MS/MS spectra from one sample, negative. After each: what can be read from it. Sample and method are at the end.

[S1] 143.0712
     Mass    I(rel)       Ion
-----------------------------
  56.5156      0.02
  57.2054      0.03
  57.8117      0.02
  59.0135      1.00 C2H3O2-
  63.3020      0.02
  71.6104      0.03
  93.0110      0.02
 108.1946      0.02
 127.5296      0.03
What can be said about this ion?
Likely formula C7H12O3 ([M-H]-, ion C7H11O3-). A better scan would help confirm this. Estimated probability 0.83. The spectrum may be mixed. Retention 11.2 min. Energy setting: 35.

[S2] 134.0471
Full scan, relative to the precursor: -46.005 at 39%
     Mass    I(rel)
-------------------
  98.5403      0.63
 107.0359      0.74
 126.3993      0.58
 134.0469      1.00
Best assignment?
Composition C5H4N5-; not identified further. A better scan would help confirm this. Retention 11.2 min. Energy setting: 35.

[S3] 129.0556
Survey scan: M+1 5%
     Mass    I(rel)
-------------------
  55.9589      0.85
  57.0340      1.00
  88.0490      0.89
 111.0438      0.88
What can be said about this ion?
Ion formula probably C6H9O3-. Retention 11.2 min. Energy setting: 35.

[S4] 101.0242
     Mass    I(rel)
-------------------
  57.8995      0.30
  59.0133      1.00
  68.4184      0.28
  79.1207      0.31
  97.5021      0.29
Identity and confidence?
Composition C4H5O3-; not identified further. A better scan would help confirm this. Some main peaks are unassigned, so the spectrum may be mixed. Retention 11.2 min. Energy setting: 35.

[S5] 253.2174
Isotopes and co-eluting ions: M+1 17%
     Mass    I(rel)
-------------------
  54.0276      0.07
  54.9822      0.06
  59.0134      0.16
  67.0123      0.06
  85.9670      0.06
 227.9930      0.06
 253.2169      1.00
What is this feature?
Ion formula probably C16H29O2-. Retention 11.1 min. Energy setting: 35.

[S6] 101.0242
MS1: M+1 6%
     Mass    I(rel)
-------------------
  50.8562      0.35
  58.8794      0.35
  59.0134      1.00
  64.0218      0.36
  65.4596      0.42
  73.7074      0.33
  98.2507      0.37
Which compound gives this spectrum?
Composition C4H5O3-; not identified further. A better scan would help confirm this. Some main peaks are unassigned, so the spectrum may be mixed. Retention 11.3 min. Energy setting: 35.

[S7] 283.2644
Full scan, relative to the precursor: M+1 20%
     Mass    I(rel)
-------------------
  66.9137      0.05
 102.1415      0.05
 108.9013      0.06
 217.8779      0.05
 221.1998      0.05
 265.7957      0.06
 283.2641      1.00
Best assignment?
Ion formula probably C18H35O2-. Retention 11.2 min. Energy setting: 35.

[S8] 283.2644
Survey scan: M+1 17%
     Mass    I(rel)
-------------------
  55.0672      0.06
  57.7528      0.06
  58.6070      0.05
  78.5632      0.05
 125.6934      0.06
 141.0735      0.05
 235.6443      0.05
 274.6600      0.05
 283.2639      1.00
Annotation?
Composition C18H35O2-; not identified further. A better scan would help confirm this. Retention 11.3 min. Energy setting: 35.

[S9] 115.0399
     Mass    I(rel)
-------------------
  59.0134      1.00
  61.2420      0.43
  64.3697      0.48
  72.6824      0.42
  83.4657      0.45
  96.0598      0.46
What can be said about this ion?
Composition C5H7O3-; not identified further. A better scan would help confirm this. Some main peaks are unassigned, so the spectrum may be mixed. The spectrum may be mixed. Retention 11.2 min. Energy setting: 35.

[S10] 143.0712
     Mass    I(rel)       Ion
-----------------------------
  59.0135      1.00 C2H3O2-
  67.9749      0.03
  80.9163      0.06
 109.1248      0.03
 120.0263      0.02
 131.9382      0.03
 135.8508      0.03
Best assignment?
Likely formula C7H12O3 ([M-H]-, ion C7H11O3-). A better scan would help confirm this. Estimated probability 0.83. The spectrum may be mixed. Retention 11.1 min. Energy setting: 35.

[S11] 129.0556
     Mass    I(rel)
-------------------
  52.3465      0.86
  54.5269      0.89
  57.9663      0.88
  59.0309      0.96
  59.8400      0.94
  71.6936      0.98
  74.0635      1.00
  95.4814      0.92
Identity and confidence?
Composition C6H9O3-; not identified further. A better scan would help confirm this. Some main peaks are unassigned, so the spectrum may be mixed. Retention 11.1 min. Energy setting: 35.

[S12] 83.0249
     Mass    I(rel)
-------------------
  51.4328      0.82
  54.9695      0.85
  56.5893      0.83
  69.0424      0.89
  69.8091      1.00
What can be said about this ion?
Ion formula probably C3H3N2O-. A better scan would help confirm this. Some main peaks are unassigned, so the spectrum may be mixed. Retention 11.2 min. Energy setting: 35.

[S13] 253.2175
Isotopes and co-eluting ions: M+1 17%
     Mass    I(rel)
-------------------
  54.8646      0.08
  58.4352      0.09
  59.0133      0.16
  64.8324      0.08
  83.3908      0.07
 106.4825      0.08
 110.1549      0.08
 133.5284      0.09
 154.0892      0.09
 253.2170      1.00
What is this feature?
Composition C16H29O2-; not identified further. A better scan would help confirm this. Retention 11.2 min. Energy setting: 35.

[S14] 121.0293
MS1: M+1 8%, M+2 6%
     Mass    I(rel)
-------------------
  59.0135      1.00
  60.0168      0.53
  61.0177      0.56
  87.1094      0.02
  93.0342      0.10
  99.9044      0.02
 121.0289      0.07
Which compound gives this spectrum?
Likely formula C7H6O2 ([M-H]-, ion C7H5O2-). Some main peaks are unassigned, so the spectrum may be mixed. Retention 11.2 min. Energy setting: 35.

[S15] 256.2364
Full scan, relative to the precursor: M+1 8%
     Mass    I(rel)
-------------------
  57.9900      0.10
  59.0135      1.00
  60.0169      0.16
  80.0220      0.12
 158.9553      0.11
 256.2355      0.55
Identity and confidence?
Likely formula C16H32O2 ([M-H]-, ion C16H31O2-). Likely class: Fatty Acyls. What was isolated is the M+1 isotope of that ion. Estimated probability 0.88. Retention 11.2 min. Energy setting: 35.

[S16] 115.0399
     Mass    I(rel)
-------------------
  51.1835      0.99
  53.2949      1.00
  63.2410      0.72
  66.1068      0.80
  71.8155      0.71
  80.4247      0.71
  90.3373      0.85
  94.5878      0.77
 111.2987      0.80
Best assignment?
Composition C5H7O3-; not identified further. A better scan would help confirm this. Some main peaks are unassigned, so the spectrum may be mixed. The spectrum may be mixed. Retention 11.3 min. Energy setting: 35.

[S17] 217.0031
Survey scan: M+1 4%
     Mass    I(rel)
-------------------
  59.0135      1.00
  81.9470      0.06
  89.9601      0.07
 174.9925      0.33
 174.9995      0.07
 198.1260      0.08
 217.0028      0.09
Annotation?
Formula candidates: C4H11O6P2-, score 0.17. Neutral losses: C2H2O to 174.9925. Retention 11.1 min. Energy setting: 35.

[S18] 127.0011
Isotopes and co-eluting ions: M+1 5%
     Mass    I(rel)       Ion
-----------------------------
  59.0135      1.00 C2H3O2-
  93.7752      0.17
  96.3804      0.18
 111.8774      0.16
 112.1975      0.18
Which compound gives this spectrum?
Ion formula probably C3H4NaO4-. Another ion of the same compound would help confirm this. Estimated probability 0.73. Retention 11.2 min. Energy setting: 35.

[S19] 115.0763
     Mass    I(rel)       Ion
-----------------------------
  59.0135      1.00 C2H3O2-
  61.9957      0.68
  71.0498      0.81  C4H7O-
  72.9589      0.77
What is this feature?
Ion formula probably C6H11O2-. Estimated probability 0.90. The spectrum may be mixed. Retention 11.2 min. Energy setting: 35.

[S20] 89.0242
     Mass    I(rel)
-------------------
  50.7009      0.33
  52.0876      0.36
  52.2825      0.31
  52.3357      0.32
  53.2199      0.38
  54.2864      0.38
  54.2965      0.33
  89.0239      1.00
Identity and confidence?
Ion formula probably C3H5O3-. A better scan would help confirm this. Some main peaks are unassigned, so the spectrum may be mixed. Retention 11.3 min. Energy setting: 35.

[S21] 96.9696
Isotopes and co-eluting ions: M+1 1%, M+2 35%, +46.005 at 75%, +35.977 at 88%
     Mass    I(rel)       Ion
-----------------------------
  60.9928      1.00   CHO3-
  65.7916      0.10
  67.2136      0.10
  78.9587      0.93  CClO2-
  79.3566      0.08
  84.8300      0.10
  91.8253      0.09
Annotation?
Ion formula probably CH2ClO3-. A better scan would help confirm this. Estimated probability 0.86. Retention 11.1 min. Energy setting: 35.
Candidates, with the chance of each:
  chloromethanetriol, OC(O)(O)Cl as [M-H]-, p=0.21
  Carbonic acid, O=C(O)O as [M+Cl]-, p=0.04
  not listed, p=0.75

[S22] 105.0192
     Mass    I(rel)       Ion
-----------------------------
  59.0135      1.00 C2H3O2-
Annotation?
Ion formula probably C3H5O4-. A better scan would help confirm this. Estimated probability 0.88. Retention 11.2 min. Energy setting: 35.

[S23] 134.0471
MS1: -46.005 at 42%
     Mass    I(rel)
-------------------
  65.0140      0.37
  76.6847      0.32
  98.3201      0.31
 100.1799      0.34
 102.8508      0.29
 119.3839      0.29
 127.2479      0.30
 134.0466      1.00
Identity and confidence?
Composition C5H4N5-; not identified further. A better scan would help confirm this. Some main peaks are unassigned, so the spectrum may be mixed. Retention 11.1 min. Energy setting: 35.

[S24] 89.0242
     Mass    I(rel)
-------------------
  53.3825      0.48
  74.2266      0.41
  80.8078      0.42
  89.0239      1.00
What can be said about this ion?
Ion formula probably C3H5O3-. A better scan would help confirm this. Some main peaks are unassigned, so the spectrum may be mixed. Retention 11.2 min. Energy setting: 35.

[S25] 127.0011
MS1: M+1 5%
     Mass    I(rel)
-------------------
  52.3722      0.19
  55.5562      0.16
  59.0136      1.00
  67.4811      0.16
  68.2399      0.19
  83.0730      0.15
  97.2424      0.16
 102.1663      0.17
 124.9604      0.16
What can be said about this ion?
Ion formula probably C3H4NaO4-. Another ion of the same compound would help confirm this. Some main peaks are unassigned, so the spectrum may be mixed. Retention 11.1 min. Energy setting: 35.

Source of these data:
Species: Vibrio cholerae
Instrument: Thermo Fusion Orbitrap
Sample metadata: strain: N16961 background; material: bacterial cells; method: hilic neg; sample source: Bacterial origin; factor: mutanat
Study: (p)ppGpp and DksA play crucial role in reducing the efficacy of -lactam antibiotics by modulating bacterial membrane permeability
